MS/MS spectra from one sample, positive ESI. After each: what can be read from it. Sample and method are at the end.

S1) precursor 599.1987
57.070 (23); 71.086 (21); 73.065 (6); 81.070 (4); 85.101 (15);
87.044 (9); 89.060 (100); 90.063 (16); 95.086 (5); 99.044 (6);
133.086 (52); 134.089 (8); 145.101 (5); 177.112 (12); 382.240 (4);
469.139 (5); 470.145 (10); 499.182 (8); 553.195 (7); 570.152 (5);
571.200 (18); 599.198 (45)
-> Fragments with one fitting formula: 133.086 C6H13O3+, 89.060 C4H9O2+, 87.044 C4H7O2+, 85.101 C6H13+, 71.086 C5H11+. Often a marker: 133.086 (polyethylene glycol unit), 89.060 (polyethylene glycol unit); isomers are possible. Ranked ion formulas (unconfirmed): C28H31N4O11+, score 0.09. Retention 7.4 min.

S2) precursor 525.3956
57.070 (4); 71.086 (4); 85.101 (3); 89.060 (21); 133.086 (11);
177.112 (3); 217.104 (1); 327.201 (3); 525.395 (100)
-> Fragments with one fitting formula: 133.086 C6H13O3+, 89.060 C4H9O2+, 85.101 C6H13+, 71.086 C5H11+. Often a marker: 133.086 (polyethylene glycol unit), 89.060 (polyethylene glycol unit); isomers are possible. Retention 7.5 min.

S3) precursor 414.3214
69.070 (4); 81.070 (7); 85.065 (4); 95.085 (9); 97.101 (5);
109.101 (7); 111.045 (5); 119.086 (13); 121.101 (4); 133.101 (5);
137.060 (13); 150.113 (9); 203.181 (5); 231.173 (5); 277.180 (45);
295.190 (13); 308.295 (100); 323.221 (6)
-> Best ion formula, uncertain: C23H44NO5+. Confidence 0.55. Retention 7.5 min.

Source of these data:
Source given for the study: environmental samples
Mass spectrometer: Q Exactive
Study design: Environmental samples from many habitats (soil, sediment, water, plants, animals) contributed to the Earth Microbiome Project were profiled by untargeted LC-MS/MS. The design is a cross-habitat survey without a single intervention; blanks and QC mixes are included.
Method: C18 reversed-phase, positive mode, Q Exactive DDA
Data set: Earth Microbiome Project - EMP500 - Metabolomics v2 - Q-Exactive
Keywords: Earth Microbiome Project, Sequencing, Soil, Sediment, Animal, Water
